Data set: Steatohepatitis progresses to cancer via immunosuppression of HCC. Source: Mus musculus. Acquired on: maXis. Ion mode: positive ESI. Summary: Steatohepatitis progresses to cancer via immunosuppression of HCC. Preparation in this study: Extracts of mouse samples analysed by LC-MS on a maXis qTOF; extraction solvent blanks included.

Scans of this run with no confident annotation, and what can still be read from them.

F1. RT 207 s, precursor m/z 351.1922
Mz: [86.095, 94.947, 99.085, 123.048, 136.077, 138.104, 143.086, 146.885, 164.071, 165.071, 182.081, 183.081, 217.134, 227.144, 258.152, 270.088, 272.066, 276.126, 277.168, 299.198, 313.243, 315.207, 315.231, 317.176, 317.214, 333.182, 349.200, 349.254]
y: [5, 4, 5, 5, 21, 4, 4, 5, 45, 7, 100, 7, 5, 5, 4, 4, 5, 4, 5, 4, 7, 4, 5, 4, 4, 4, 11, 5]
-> Tentative composition C18H27N2O5+.
Fragment ions: 227.144 C16H19O+ (loss of C2H8N2O4); 217.134 C13H17N2O+ (loss of C5H10O4); 183.081 C13H11O+ (loss of C5H16N2O4); 182.081 C9H12NO3+ (loss of C9H15NO2); 164.071 C9H10NO2+ (loss of C9H17NO3)

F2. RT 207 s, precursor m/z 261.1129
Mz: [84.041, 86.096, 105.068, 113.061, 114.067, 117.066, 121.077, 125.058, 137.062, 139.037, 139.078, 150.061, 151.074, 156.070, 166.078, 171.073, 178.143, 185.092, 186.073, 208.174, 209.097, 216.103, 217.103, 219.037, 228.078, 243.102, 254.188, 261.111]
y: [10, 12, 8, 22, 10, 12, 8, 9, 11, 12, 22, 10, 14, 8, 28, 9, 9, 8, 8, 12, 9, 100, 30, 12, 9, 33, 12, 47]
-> Losses from the precursor: H2O to 243.102. Low-mass fragments fit 86.096 C5H12N+. No formula scored well. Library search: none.

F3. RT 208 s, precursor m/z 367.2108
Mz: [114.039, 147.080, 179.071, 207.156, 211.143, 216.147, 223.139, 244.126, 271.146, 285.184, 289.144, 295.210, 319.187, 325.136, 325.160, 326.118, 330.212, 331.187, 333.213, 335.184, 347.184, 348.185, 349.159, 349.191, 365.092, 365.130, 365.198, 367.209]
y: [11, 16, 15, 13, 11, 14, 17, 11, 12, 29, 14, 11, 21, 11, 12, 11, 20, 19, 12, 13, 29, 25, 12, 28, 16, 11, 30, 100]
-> Tentative composition C20H31O6+. This scan alone may not settle the call.
